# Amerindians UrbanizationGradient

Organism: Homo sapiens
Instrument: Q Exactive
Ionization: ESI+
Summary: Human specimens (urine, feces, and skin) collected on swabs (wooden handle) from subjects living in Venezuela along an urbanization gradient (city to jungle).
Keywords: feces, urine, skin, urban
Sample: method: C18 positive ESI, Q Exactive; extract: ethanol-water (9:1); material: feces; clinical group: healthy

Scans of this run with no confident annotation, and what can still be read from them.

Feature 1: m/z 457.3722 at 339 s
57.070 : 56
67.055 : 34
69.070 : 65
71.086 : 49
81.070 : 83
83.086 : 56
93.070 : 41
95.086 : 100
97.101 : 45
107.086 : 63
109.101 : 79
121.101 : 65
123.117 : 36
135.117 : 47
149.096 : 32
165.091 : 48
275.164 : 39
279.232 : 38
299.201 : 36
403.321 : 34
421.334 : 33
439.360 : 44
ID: Low-mass fragments fit 135.117 C10H15+, 123.117 C9H15+, 109.101 C8H13+, 107.086 C8H11+, 97.101 C7H13+, 95.086 C7H11+, 93.070 C7H9+, 83.086 C6H11+, 81.070 C6H9+, 71.086 C5H11+, 69.070 C5H9+, 67.055 C5H7+, 57.070 C4H9+. Ranked ion formulas (unconfirmed): C24H49N4O4+, score 0.36. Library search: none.

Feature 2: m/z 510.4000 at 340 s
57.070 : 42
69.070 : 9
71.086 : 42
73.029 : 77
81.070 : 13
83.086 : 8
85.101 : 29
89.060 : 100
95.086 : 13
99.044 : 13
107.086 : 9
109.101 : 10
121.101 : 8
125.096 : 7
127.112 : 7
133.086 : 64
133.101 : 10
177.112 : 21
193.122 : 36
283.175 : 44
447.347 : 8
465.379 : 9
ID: C26H56NO8+; most likely C26H52O8 as [M+NH4]+. No structure assigned.
Peak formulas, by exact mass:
- 57.070 = C4H9+
- 69.070 = C5H9+
- 71.086 = C5H11+
- 73.029 = C3H5O2+
- 81.070 = C6H9+
- 83.086 = C6H11+
- 85.101 = C6H13+
- 89.060 = C4H9O2+
- 95.086 = C7H11+
- 99.044 = C5H7O2+
- 107.086 = C8H11+
- 109.101 = C8H13+
- 127.112 = C8H15O+
- 177.112 = C8H17O4+
- 193.122 = C12H17O2+
- 283.175 = C12H27O7+
- 465.379 = C25H53O7+ loss of CH3NO
Candidates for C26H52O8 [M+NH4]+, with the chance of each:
- 35% CCCCCCCCCCCCCC(=O)OCCOCCOCCOCCOCCOCCO
- 6% CCCCCCCCCCCCCOCCOCCOCCOCCOCCOCCC(=O)O
- 59% something else

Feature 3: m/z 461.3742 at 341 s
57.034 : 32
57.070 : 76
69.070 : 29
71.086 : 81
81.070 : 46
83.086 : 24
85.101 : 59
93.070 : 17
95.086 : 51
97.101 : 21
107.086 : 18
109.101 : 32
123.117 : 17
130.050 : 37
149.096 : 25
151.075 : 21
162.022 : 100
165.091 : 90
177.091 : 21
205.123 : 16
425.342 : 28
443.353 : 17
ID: Low-mass fragments fit 130.050 C5H8NO3+, 123.117 C9H15+, 109.101 C8H13+, 107.086 C8H11+, 97.101 C7H13+, 95.086 C7H11+, 93.070 C7H9+, 85.101 C6H13+, 83.086 C6H11+, 81.070 C6H9+, 71.086 C5H11+, 69.070 C5H9+, 57.070 C4H9+, 57.034 C3H5O+. Formula: undetermined. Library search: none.

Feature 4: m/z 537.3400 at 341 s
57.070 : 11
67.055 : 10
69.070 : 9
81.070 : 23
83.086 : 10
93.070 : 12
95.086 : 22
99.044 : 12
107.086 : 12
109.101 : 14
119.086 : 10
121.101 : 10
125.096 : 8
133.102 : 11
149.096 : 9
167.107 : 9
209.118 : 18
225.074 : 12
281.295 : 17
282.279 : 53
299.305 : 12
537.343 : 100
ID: Low-mass fragments fit 119.086 C9H11+, 109.101 C8H13+, 107.086 C8H11+, 95.086 C7H11+, 93.070 C7H9+, 83.086 C6H11+, 81.070 C6H9+, 69.070 C5H9+, 67.055 C5H7+, 57.070 C4H9+. Formula: undetermined. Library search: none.

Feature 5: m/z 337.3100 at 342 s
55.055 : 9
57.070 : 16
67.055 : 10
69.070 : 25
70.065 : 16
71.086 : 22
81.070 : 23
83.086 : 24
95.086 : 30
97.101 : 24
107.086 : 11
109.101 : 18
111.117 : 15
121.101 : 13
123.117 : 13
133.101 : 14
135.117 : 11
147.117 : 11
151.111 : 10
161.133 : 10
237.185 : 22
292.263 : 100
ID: Low-mass fragments fit 135.117 C10H15+, 123.117 C9H15+, 111.117 C8H15+, 109.101 C8H13+, 107.086 C8H11+, 97.101 C7H13+, 95.086 C7H11+, 83.086 C6H11+, 81.070 C6H9+, 71.086 C5H11+, 70.065 C4H8N+, 69.070 C5H9+, 67.055 C5H7+, 57.070 C4H9+, 55.055 C4H7+. Possible markers: 70.065 (proline immonium). Formula: undetermined. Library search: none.

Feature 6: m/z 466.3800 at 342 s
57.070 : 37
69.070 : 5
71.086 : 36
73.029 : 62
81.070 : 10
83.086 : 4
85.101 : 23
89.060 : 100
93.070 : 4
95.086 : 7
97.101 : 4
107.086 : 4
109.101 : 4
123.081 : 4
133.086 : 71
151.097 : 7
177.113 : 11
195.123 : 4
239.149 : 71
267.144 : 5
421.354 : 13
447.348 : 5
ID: Low-mass fragments fit 95.086 C7H11+, 89.060 C4H9O2+, 85.101 C6H13+, 81.070 C6H9+, 73.029 C3H5O2+, 71.086 C5H11+, 69.070 C5H9+, 57.070 C4H9+. Possible markers: 89.060 (polyethylene glycol unit). Formula: undetermined. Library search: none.

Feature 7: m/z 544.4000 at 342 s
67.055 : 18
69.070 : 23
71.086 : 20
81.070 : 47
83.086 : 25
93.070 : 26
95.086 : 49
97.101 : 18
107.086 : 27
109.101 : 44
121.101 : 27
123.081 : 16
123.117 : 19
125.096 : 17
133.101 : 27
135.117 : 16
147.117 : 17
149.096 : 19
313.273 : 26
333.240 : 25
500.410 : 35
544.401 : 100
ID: Ion formula probably C31H55NNaO5+. Another ion of the same compound would help confirm this.
Peak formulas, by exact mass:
- 67.055 = C5H7+
- 69.070 = C5H9+
- 71.086 = C5H11+
- 81.070 = C6H9+
- 83.086 = C6H11+
- 93.070 = C7H9+
- 95.086 = C7H11+
- 97.101 = C7H13+
- 107.086 = C8H11+
- 109.101 = C8H13+
- 123.117 = C9H15+
- 135.117 = C10H15+
- 147.117 = C11H15+
- 149.096 = C10H13O+
- 313.273 = C19H37O3+
- 333.240 = C19H34NaO3+
- 500.410 = C30H55NNaO3+ loss of CO2
- 544.401 = C31H55NNaO5+ precursor

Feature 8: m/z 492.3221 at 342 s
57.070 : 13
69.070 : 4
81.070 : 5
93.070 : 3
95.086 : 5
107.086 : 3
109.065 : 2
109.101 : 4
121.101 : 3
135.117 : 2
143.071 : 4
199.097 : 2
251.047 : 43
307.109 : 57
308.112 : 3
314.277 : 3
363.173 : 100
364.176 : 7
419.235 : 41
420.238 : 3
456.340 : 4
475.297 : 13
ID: Tentatively bis(2,4-ditert-butylphenyl) hydrogen phosphate, CC(C)(C)c1ccc(OP(=O)(O)Oc2ccc(C(C)(C)C)cc2C(C)(C)C)c(C(C)(C)C)c1 (C28H43O4P, [M+NH4]+). Class: Organic phosphoric acids and derivatives.
Peak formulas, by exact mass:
- 57.070 = C4H9+
- 81.070 = C6H9+
- 95.086 = C7H11+
- 109.101 = C8H13+
- 251.047 = C12H12O4P+
- 307.109 = C16H20O4P+ loss of C12H27N
- 363.173 = C20H28O4P+ loss of C8H19N
- 419.235 = C24H36O4P+ loss of C4H11N
- 475.297 = C28H44O4P+ loss of NH3
Candidates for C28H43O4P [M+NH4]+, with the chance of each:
- 62% bis(2,4-ditert-butylphenyl) hydrogen phosphate, CC(C)(C)c1ccc(OP(=O)(O)Oc2ccc(C(C)(C)C)cc2C(C)(C)C)c(C(C)(C)C)c1
- 4% bis(2,6-ditert-butylphenyl) hydrogen phosphate, CC(C)(C)c1cccc(C(C)(C)C)c1OP(=O)(O)Oc1c(C(C)(C)C)cccc1C(C)(C)C
- 3% bis(3,5-ditert-butylphenyl) hydrogen phosphate, CC(C)(C)c1cc(OP(=O)(O)Oc2cc(C(C)(C)C)cc(C(C)(C)C)c2)cc(C(C)(C)C)c1
- 31% something else

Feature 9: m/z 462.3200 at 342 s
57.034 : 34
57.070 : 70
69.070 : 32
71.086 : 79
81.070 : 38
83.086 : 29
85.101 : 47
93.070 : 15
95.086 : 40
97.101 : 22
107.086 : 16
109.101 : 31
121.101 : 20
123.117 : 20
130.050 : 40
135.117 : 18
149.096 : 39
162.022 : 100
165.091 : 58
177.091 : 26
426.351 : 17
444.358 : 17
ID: Low-mass fragments fit 135.117 C10H15+, 130.050 C5H8NO3+, 123.117 C9H15+, 109.101 C8H13+, 107.086 C8H11+, 97.101 C7H13+, 95.086 C7H11+, 93.070 C7H9+, 85.101 C6H13+, 83.086 C6H11+, 81.070 C6H9+, 71.086 C5H11+, 69.070 C5H9+, 57.070 C4H9+, 57.034 C3H5O+. Formula: undetermined. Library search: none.

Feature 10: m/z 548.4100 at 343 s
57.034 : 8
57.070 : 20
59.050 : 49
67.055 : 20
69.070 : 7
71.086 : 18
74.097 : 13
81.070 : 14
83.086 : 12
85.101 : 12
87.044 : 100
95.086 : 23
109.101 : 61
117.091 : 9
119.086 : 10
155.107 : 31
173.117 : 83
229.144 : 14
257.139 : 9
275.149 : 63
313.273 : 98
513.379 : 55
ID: Low-mass fragments fit 119.086 C9H11+, 109.101 C8H13+, 95.086 C7H11+, 87.044 C4H7O2+, 85.101 C6H13+, 83.086 C6H11+, 81.070 C6H9+, 74.097 C4H12N+, 71.086 C5H11+, 69.070 C5H9+, 67.055 C5H7+, 59.050 C3H7O+, 57.070 C4H9+, 57.034 C3H5O+. Formula: undetermined. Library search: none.

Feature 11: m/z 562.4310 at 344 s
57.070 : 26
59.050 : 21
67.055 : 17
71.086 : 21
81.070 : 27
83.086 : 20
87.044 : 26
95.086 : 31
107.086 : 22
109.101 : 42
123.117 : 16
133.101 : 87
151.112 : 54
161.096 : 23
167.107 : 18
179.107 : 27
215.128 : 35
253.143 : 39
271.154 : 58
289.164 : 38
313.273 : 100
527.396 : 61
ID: Ion formula probably C30H60NO8+.
Peak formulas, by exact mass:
- 57.070 = C4H9+
- 59.050 = C3H7O+
- 67.055 = C5H7+
- 71.086 = C5H11+
- 81.070 = C6H9+
- 83.086 = C6H11+
- 87.044 = C4H7O2+
- 95.086 = C7H11+
- 107.086 = C8H11+
- 109.101 = C8H13+
- 123.117 = C9H15+
- 151.112 = C10H15O+
- 161.096 = C11H13O+
- 167.107 = C10H15O2+
- 179.107 = C11H15O2+
- 215.128 = C11H19O4+
- 253.143 = C14H21O4+
- 271.154 = C14H23O5+
- 289.164 = C14H25O6+
- 313.273 = C19H37O3+
- 527.396 = C30H55O7+ loss of H2O + NH3

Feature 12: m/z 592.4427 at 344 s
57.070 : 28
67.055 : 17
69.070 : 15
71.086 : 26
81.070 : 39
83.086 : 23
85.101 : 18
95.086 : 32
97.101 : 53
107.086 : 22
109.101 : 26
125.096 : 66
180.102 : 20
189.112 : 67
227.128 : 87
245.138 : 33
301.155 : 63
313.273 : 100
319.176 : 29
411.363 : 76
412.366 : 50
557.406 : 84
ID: Ion formula probably C31H62NO9+. Another ion of the same compound would help confirm this.
Peak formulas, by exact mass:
- 57.070 = C4H9+
- 67.055 = C5H7+
- 69.070 = C5H9+
- 71.086 = C5H11+
- 81.070 = C6H9+
- 83.086 = C6H11+
- 85.101 = C6H13+
- 95.086 = C7H11+
- 97.101 = C7H13+
- 107.086 = C8H11+
- 109.101 = C8H13+
- 180.102 = C10H14NO2+
- 189.112 = C9H17O4+
- 227.128 = C12H19O4+
- 245.138 = C12H21O5+
- 313.273 = C19H37O3+
- 319.176 = C15H27O7+
- 411.363 = C29H47O+ loss of C2H15NO8
- 557.406 = C31H57O8+ loss of H2O + NH3

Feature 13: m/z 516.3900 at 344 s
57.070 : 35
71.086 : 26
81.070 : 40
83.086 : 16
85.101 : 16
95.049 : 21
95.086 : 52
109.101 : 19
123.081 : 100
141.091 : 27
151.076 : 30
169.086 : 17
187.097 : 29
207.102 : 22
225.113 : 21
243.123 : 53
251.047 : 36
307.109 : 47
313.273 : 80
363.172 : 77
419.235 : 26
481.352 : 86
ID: Ion formula probably C28H54NO7+.
Peak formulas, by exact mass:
- 57.070 = C4H9+
- 71.086 = C5H11+
- 81.070 = C6H9+
- 83.086 = C6H11+
- 85.101 = C6H13+
- 95.049 = C6H7O+
- 95.086 = C7H11+
- 109.101 = C8H13+
- 141.091 = C8H13O2+
- 151.076 = C9H11O2+
- 169.086 = C9H13O3+
- 187.097 = C9H15O4+
- 207.102 = C12H15O3+
- 225.113 = C12H17O4+
- 243.123 = C12H19O5+
- 313.273 = C19H37O3+
- 481.352 = C28H49O6+ loss of H2O + NH3

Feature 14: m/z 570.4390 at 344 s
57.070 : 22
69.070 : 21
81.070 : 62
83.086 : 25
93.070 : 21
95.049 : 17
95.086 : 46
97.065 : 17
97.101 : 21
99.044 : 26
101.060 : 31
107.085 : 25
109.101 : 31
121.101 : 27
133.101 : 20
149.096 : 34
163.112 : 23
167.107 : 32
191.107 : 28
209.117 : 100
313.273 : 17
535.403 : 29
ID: Losses from the precursor: H2O + NH3 to 535.403. Low-mass fragments fit 163.112 C11H15O+, 109.101 C8H13+, 107.085 C8H11+, 97.101 C7H13+, 95.086 C7H11+, 93.070 C7H9+, 83.086 C6H11+, 81.070 C6H9+, 69.070 C5H9+, 57.070 C4H9+. Ranked ion formulas (unconfirmed): C32H60NO7+, score 0.25. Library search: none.

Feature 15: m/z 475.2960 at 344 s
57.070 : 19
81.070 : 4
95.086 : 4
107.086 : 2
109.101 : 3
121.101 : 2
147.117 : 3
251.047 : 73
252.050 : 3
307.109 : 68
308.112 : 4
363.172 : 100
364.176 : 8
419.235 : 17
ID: C28H44O4P+; most likely C28H43O4P as [M+H]+. No structure assigned. Class: Organic phosphoric acids and derivatives.
Peak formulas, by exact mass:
- 57.070 = C4H9+
- 251.047 = C12H12O4P+
- 307.109 = C16H20O4P+ loss of C12H24
- 363.172 = C20H28O4P+ loss of C8H16
- 419.235 = C24H36O4P+ loss of C4H8
Candidates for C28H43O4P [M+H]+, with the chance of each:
- 30% bis(2,4-ditert-butylphenyl) hydrogen phosphate, CC(C)(C)c1ccc(OP(=O)(O)Oc2ccc(C(C)(C)C)cc2C(C)(C)C)c(C(C)(C)C)c1
- 7% bis(2,6-ditert-butylphenyl) hydrogen phosphate, CC(C)(C)c1cccc(C(C)(C)C)c1OP(=O)(O)Oc1c(C(C)(C)C)cccc1C(C)(C)C
- 4% CC(C)(C)CC(C)(C)c1ccc(OP(=O)(O)Oc2ccc(C(C)(C)CC(C)(C)C)cc2)cc1
- 3% bis(3,5-ditert-butylphenyl) hydrogen phosphate, CC(C)(C)c1cc(OP(=O)(O)Oc2cc(C(C)(C)C)cc(C(C)(C)C)c2)cc(C(C)(C)C)c1
- 56% something else

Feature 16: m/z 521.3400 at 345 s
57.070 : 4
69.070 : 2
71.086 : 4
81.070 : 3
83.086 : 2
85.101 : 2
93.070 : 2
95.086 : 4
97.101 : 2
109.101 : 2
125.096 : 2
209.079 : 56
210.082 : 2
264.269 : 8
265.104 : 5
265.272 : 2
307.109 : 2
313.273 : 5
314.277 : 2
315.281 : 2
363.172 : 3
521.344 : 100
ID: Low-mass fragments fit 95.086 C7H11+, 81.070 C6H9+, 71.086 C5H11+, 57.070 C4H9+. Formula: undetermined. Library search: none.

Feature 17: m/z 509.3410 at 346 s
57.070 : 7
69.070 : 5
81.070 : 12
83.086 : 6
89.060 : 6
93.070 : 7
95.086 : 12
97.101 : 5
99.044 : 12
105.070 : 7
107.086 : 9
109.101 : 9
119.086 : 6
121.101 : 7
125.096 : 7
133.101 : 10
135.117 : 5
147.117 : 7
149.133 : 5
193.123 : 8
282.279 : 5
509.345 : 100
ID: Low-mass fragments fit 149.133 C11H17+, 147.117 C11H15+, 135.117 C10H15+, 119.086 C9H11+, 109.101 C8H13+, 107.086 C8H11+, 105.070 C8H9+, 97.101 C7H13+, 95.086 C7H11+, 93.070 C7H9+, 89.060 C4H9O2+, 83.086 C6H11+, 81.070 C6H9+, 69.070 C5H9+, 57.070 C4H9+. Possible markers: 89.060 (polyethylene glycol unit). Formula: undetermined. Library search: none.

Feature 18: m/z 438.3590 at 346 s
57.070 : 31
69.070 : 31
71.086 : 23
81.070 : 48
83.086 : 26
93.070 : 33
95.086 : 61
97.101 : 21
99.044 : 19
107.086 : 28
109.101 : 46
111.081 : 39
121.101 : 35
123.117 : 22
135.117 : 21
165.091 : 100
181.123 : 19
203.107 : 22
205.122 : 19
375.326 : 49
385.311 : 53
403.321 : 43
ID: C26H48NO4+; most likely C26H44O4 as [M+NH4]+. No structure assigned. This scan alone may not settle the call.
Peak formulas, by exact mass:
- 57.070 = C4H9+
- 69.070 = C5H9+
- 71.086 = C5H11+
- 81.070 = C6H9+
- 83.086 = C6H11+
- 93.070 = C7H9+
- 95.086 = C7H11+
- 97.101 = C7H13+
- 99.044 = C5H7O2+
- 107.086 = C8H11+
- 109.101 = C8H13+
- 111.081 = C7H11O+
- 123.117 = C9H15+
- 135.117 = C10H15+
- 165.091 = C10H13O2+
- 181.123 = C11H17O2+
- 203.107 = C13H15O2+
- 205.122 = C13H17O2+
- 375.326 = C25H43O2+ loss of CH5NO2
- 385.311 = C26H41O2+ loss of 2 H2O + NH3
- 403.321 = C26H43O3+ loss of H2O + NH3

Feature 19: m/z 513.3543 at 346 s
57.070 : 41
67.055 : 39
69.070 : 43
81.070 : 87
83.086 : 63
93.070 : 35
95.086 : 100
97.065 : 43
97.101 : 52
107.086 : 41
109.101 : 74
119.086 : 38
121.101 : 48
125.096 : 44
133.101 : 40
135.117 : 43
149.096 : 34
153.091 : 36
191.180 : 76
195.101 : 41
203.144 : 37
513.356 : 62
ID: C30H50NaO5+; most likely C30H50O5 as [M+Na]+. No structure assigned. Another ion of the same compound would help confirm this.
Peak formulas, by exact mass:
- 57.070 = C4H9+
- 67.055 = C5H7+
- 69.070 = C5H9+
- 81.070 = C6H9+
- 83.086 = C6H11+
- 93.070 = C7H9+
- 95.086 = C7H11+
- 97.065 = C6H9O+
- 97.101 = C7H13+
- 107.086 = C8H11+
- 109.101 = C8H13+
- 119.086 = C9H11+
- 135.117 = C10H15+
- 149.096 = C10H13O+
- 153.091 = C9H13O2+
- 191.180 = C14H23+
- 195.101 = C11H15O3+
- 203.144 = C14H19O+
- 513.356 = C30H50NaO5+ precursor

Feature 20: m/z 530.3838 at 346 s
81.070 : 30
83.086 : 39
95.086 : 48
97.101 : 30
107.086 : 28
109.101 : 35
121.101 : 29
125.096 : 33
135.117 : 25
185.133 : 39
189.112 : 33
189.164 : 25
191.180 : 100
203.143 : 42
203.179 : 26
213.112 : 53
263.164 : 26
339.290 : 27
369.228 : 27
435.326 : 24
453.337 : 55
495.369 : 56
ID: Composition C32H52NO5+; not identified further. This scan alone may not settle the call.
Peak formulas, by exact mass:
- 81.070 = C6H9+
- 83.086 = C6H11+
- 95.086 = C7H11+
- 97.101 = C7H13+
- 107.086 = C8H11+
- 109.101 = C8H13+
- 135.117 = C10H15+
- 185.133 = C14H17+
- 189.112 = C9H17O4+
- 189.164 = C14H21+
- 191.180 = C14H23+
- 203.143 = C14H19O+
- 203.179 = C15H23+
- 213.112 = C11H17O4+
- 263.164 = C16H23O3+
- 339.290 = C21H39O3+ loss of C11H13NO2
- 369.228 = C23H31NO3+•
- 435.326 = C30H43O2+ loss of C2H9NO3
- 453.337 = C30H45O3+ loss of C2H7NO2
- 495.369 = C32H49NO3+•

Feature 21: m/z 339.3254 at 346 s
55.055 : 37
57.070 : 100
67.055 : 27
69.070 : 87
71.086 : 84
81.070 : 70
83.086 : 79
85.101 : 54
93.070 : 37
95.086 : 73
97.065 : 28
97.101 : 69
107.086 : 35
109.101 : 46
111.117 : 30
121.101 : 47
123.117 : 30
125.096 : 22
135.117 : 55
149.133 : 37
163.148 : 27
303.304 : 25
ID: Tentatively 8-hydroxydocosanoic acid, CCCCCCCCCCCCCCC(O)CCCCCCC(=O)O or a related isomer (C22H44O3, [M+H-H2O]+). Class: Fatty Acyls.
Peak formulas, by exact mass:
- 55.055 = C4H7+
- 57.070 = C4H9+
- 67.055 = C5H7+
- 69.070 = C5H9+
- 71.086 = C5H11+
- 81.070 = C6H9+
- 83.086 = C6H11+
- 85.101 = C6H13+
- 93.070 = C7H9+
- 95.086 = C7H11+
- 97.065 = C6H9O+
- 97.101 = C7H13+
- 107.086 = C8H11+
- 109.101 = C8H13+
- 111.117 = C8H15+
- 123.117 = C9H15+
- 135.117 = C10H15+
- 149.133 = C11H17+ loss of C11H26O2
- 163.148 = C12H19+ loss of C10H24O2
- 303.304 = C22H39+ loss of 2 H2O

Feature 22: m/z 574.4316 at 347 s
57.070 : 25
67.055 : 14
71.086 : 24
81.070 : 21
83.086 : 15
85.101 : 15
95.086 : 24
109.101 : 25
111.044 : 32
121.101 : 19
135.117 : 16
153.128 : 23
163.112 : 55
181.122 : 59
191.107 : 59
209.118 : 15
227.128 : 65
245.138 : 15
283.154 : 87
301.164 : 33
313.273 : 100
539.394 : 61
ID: Ion formula probably C31H60NO8+.
Peak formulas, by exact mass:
- 57.070 = C4H9+
- 67.055 = C5H7+
- 71.086 = C5H11+
- 81.070 = C6H9+
- 83.086 = C6H11+
- 85.101 = C6H13+
- 95.086 = C7H11+
- 109.101 = C8H13+
- 111.044 = C6H7O2+
- 135.117 = C10H15+
- 153.128 = C10H17O+
- 163.112 = C11H15O+
- 181.122 = C11H17O2+
- 191.107 = C12H15O2+
- 209.118 = C12H17O3+
- 227.128 = C12H19O4+
- 245.138 = C12H21O5+
- 283.154 = C15H23O5+
- 301.164 = C15H25O6+
- 313.273 = C19H37O3+
- 539.394 = C31H55O7+ loss of H2O + NH3
